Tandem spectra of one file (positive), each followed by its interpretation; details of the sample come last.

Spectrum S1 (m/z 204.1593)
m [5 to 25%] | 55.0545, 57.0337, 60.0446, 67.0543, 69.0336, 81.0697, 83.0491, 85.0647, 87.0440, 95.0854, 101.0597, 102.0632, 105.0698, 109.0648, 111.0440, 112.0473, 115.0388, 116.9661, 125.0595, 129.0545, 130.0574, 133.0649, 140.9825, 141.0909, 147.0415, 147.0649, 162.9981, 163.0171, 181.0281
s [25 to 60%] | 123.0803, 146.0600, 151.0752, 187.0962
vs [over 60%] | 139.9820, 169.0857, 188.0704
Ion formula probably C10H22NO3+. A better scan would help confirm this. Much of the strong signal is not assigned to this ion. tR 63 s.

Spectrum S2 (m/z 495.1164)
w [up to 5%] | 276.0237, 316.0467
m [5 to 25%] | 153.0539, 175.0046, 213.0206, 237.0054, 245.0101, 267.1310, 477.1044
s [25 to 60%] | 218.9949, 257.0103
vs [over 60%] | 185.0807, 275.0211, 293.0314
Probably not a sample metabolite as such: iron adduct ion, FeC18H31O12+. Estimated probability 0.57. tR 56 s.

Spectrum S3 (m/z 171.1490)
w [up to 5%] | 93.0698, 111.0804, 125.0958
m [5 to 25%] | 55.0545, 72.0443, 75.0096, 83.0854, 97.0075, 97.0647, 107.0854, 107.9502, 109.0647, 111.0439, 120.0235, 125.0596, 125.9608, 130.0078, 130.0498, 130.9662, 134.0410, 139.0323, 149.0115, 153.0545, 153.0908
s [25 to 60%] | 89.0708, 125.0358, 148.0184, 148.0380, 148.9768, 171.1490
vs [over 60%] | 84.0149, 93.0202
Ion formula probably C9H19N2O+. A better scan would help confirm this. Much of the strong signal is not assigned to this ion. tR 54 s.

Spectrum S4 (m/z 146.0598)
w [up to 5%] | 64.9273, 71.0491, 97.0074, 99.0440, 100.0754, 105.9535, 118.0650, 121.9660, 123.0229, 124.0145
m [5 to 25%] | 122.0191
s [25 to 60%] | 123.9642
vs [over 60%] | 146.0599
Ion formula probably C9H8NO+. A better scan would help confirm this. tR 55 s.

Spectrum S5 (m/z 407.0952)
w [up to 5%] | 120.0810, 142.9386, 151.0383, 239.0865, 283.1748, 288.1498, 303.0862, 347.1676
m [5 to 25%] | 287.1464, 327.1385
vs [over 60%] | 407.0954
Losses from the precursor: SO3 to 327.1385. Fragments with one fitting formula: 151.0383 C8H7O3+, 120.0810 C8H10N+. Formula: undetermined. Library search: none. tR 56 s.

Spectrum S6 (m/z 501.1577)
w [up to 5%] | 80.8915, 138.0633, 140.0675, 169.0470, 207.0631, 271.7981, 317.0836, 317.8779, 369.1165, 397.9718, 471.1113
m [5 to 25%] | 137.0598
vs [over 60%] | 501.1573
Tentatively Kelampayoside A, COc1cc(OC2OC(COC3OCC(O)(CO)C3O)C(O)C(O)C2O)cc(OC)c1OC or a related isomer (C20H30O13, [M+Na]+). Estimated probability 0.66. tR 59 s.
Peak formulas, by exact mass: m/z 137.0598 C8H9O2+; m/z 169.0470 C6H10NaO4+; m/z 207.0631 C9H12NaO4+; m/z 317.0836 C11H18NaO9+ loss of C9H12O4; m/z 369.1165 C17H21O9+ loss of C3H9NaO4; m/z 471.1113 C18H24NaO13+ loss of C2H6; m/z 501.1573 precursor
Possible structures for C20H30O13 [M+Na]+ (probability): Kelampayoside A, COc1cc(OC2OC(COC3OCC(O)(CO)C3O)C(O)C(O)C2O)cc(OC)c1OC, p=0.14; COc1cc(OC2OC(COC3OCC(O)C(O)C3O)C(O)C(O)C2O)cc(OC)c1OC, p=0.04; not listed, p=0.82

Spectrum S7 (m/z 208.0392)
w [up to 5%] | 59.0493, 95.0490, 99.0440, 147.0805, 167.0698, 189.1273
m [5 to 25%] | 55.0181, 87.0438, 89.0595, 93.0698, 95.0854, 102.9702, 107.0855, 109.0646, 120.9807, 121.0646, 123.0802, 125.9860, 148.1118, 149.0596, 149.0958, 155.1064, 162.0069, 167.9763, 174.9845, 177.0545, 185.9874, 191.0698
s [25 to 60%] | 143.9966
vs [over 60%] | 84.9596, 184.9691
Fragments with one fitting formula: 89.0595 C4H9O2+, 87.0438 C4H7O2+, 55.0181 C3H3O+. Formula: undetermined. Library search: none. tR 58 s.

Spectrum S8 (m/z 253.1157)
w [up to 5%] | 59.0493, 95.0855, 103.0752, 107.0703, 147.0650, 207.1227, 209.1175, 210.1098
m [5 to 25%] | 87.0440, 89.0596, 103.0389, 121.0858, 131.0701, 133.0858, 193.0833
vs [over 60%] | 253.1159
Ion formula probably C10H18N2NaO4+. This spectrum alone may not be enough to confirm it. Estimated probability 0.69. tR 55 s.
Peak formulas, by exact mass: m/z 59.0493 C3H7O+ loss of C7H11N2NaO3; m/z 87.0440 C4H7O2+ loss of C6H11N2NaO2; m/z 89.0596 C4H9O2+ loss of C6H9N2NaO2; m/z 95.0855 C7H11+ loss of C3H7N2NaO4; m/z 103.0389 C4H7O3+ loss of C6H11N2NaO; m/z 103.0752 C5H11O2+ loss of C5H7N2NaO2; m/z 107.0703 C4H11O3+ loss of C6H7N2NaO; m/z 121.0858 C5H13O3+ loss of C5H5N2NaO; m/z 131.0701 C6H11O3+ loss of C4H7N2NaO; m/z 133.0858 C6H13O3+ loss of C4H5N2NaO; m/z 147.0650 C6H11O4+ loss of C4H7N2Na; m/z 193.0833 C9H14NaO3+ loss of CH4N2O; m/z 210.1098 C9H17NNaO3+ loss of HNCO; m/z 253.1159 precursor
Possible structures for C10H18N2O4 [M+Na]+ (probability): N,N'-Diacetyl-lysine, CC(=O)NCCCCC(NC(C)=O)C(=O)O, p=0.47; not listed, p=0.53

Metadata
Source given for the study: built environment
MS platform: Q Exactive
This injection: method: C18 positive ESI Q Exactive Plus; surface location: door_handle_lab; material: metal surface swab; setting: research building; extract: 50% ethanol
Data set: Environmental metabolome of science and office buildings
